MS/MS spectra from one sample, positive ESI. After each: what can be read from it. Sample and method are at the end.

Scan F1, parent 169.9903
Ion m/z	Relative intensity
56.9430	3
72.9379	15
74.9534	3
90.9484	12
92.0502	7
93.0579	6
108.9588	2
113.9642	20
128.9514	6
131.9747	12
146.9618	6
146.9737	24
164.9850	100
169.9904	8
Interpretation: Reads as inorganic or metal-containing ion. Estimated probability 0.80. RT = 16.0 min

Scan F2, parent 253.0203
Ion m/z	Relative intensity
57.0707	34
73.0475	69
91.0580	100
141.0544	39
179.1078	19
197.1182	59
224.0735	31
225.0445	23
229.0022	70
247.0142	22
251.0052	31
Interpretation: Likely iron adduct ion: FeC7H17O4S+. A better scan would help confirm this. Estimated probability 0.90. RT = 16.0 min

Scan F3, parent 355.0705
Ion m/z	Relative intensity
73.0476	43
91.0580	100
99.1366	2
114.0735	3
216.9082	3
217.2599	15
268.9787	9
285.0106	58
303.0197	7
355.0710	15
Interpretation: Reads as siloxane background ion. Estimated probability 0.95. RT = 16.2 min

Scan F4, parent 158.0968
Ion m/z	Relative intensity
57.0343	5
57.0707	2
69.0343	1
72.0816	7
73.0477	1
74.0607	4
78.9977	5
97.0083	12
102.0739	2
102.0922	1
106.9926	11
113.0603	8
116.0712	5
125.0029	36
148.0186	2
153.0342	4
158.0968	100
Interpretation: No confident match or formula. RT = 16.1 min

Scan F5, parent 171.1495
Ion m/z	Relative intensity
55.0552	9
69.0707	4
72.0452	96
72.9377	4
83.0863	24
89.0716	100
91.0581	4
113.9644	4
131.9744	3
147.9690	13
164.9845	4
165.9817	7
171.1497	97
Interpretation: Fragments: 89.0716 C3H9N2O+, 83.0863 C6H11+, 72.0452 C3H6NO+, 55.0552 C4H7+. Likely formula C9H18N2O ([M+H]+, ion C9H19N2O+). Estimated probability 0.88. RT = 16.1 min.
Possible structures for C9H18N2O [M+H]+ (probability): 0.14 3-Cyclohexyl-1,1-dimethylurea, CN(C)C(=O)NC1CCCCC1 | 0.86 none of these

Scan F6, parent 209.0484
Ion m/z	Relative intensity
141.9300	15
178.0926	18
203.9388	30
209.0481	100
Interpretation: Reads as metal adduct ion. A better scan would help confirm this. Estimated probability 0.95. RT = 16.0 min

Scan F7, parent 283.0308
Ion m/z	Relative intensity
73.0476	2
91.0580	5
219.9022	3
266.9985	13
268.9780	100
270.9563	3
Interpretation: Reads as inorganic or metal-containing ion. Estimated probability 0.80. RT = 16.1 min

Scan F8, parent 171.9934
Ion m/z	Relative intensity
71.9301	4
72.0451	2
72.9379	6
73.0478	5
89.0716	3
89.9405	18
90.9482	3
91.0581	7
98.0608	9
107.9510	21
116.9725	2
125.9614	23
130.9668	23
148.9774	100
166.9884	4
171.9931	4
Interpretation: Reads as inorganic or metal-containing ion. Estimated probability 0.80. RT = 16.0 min

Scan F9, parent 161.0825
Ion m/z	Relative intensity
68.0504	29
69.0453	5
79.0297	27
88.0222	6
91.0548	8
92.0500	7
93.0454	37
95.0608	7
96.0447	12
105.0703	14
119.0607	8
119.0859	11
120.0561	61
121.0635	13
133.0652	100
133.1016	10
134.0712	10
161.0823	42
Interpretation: Composition C8H9N4+; not identified further. Estimated probability 1.00. RT = 16.1 min

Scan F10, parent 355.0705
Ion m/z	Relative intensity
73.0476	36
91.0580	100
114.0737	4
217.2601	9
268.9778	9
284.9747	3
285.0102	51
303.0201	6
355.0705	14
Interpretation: Reads as siloxane background ion. Estimated probability 0.95. RT = 16.0 min

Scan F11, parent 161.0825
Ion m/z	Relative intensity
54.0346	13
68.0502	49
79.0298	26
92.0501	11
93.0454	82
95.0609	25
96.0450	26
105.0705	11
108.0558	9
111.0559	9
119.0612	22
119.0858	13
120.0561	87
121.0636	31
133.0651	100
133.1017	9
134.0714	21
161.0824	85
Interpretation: Composition C8H9N4+; not identified further. Estimated probability 1.00. RT = 16.1 min

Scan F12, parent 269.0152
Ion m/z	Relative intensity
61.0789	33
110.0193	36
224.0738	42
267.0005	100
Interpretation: Reads as siloxane background ion. A better scan would help confirm this. Estimated probability 0.93. RT = 16.0 min

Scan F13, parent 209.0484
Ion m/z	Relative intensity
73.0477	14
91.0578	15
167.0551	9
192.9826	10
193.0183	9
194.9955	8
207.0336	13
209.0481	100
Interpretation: Reads as metal adduct ion. Estimated probability 0.97. RT = 16.1 min

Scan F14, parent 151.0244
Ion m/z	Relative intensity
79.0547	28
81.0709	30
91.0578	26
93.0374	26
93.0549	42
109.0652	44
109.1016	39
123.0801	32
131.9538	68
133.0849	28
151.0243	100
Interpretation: Reads as inorganic or metal-containing ion. A better scan would help confirm this. Estimated probability 0.73. RT = 16.1 min

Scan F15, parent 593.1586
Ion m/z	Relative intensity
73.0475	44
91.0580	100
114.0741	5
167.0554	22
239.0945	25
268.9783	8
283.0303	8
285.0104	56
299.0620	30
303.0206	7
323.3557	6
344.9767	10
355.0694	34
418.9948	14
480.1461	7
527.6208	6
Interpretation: Reads as siloxane background ion. Estimated probability 0.95. RT = 16.1 min

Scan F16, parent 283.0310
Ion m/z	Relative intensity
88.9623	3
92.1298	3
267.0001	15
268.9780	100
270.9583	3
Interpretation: Reads as inorganic or metal-containing ion. Estimated probability 0.80. RT = 16.0 min

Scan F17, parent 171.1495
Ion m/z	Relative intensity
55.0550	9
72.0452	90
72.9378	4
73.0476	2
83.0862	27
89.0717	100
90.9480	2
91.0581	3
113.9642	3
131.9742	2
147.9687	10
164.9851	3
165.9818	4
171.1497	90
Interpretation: Assigned ions: 89.0717 C3H9N2O+, 83.0862 C6H11+, 72.0452 C3H6NO+. Likely formula C9H18N2O ([M+H]+, ion C9H19N2O+). Estimated probability 0.89. RT = 16.2 min.
Possible structures for C9H18N2O [M+H]+ (probability): 0.14 3-Cyclohexyl-1,1-dimethylurea, CN(C)C(=O)NC1CCCCC1 | 0.86 none of these

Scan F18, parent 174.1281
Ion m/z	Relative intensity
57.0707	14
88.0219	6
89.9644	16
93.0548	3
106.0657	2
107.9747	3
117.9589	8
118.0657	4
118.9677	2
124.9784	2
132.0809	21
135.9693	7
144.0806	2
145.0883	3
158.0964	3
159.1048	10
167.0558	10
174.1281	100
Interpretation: [M+H]+ of C12H15N, probably 2,2,4-Trimethyl-1,2-dihydroquinoline, CC1=CC(C)(C)Nc2ccccc21. Estimated probability 0.72. RT = 16.1 min.
Possible structures for C12H15N [M+H]+ (probability): 0.72 2,2,4-Trimethyl-1,2-dihydroquinoline, CC1=CC(C)(C)Nc2ccccc21 | 0.06 3-tert-butyl-1H-indole, CC(C)(C)c1c[nH]c2ccccc12 | 0.04 2-tert-butyl-3H-indole, CC(C)(C)C1=Nc2ccccc2C1 | 0.18 none of these

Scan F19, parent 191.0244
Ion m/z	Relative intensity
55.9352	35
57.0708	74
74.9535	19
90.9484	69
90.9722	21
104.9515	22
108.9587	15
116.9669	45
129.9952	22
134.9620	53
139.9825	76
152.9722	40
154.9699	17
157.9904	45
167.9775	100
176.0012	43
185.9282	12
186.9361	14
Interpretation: Reads as inorganic or metal-containing ion. Estimated probability 0.80. RT = 16.0 min

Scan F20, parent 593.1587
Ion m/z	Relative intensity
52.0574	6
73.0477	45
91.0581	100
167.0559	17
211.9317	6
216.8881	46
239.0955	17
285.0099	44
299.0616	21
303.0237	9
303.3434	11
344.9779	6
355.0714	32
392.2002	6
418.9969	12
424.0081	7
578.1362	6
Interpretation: Reads as siloxane background ion. Estimated probability 0.95. RT = 16.2 min

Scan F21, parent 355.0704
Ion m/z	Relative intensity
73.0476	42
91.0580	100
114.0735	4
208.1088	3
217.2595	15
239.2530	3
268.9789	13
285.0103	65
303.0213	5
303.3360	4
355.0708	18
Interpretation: Reads as siloxane background ion. Estimated probability 0.95. RT = 16.1 min

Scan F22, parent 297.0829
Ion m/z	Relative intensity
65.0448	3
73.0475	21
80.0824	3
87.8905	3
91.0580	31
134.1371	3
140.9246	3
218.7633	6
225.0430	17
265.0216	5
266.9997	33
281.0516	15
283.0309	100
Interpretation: Likely iron adduct ion: FeC10H25O4S+. Estimated probability 0.68. RT = 16.1 min

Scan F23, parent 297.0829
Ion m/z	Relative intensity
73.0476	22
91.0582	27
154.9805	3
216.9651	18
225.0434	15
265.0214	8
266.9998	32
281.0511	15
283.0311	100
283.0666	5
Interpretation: Likely iron adduct ion: FeC10H25O4S+. Estimated probability 0.68. RT = 16.0 min

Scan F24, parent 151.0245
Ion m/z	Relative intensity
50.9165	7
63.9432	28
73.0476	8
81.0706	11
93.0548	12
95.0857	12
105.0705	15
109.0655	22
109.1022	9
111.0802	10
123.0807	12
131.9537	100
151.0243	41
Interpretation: Reads as inorganic or metal-containing ion. A better scan would help confirm this. Estimated probability 0.78. RT = 16.0 min

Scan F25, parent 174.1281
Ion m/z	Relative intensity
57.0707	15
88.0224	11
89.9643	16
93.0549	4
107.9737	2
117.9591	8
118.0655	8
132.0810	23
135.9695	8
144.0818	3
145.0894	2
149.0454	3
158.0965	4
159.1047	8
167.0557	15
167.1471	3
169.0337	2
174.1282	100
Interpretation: Composition C12H16N+; not identified further. RT = 16.2 min

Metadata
MS platform: Q Exactive HF
Run type: standard
Data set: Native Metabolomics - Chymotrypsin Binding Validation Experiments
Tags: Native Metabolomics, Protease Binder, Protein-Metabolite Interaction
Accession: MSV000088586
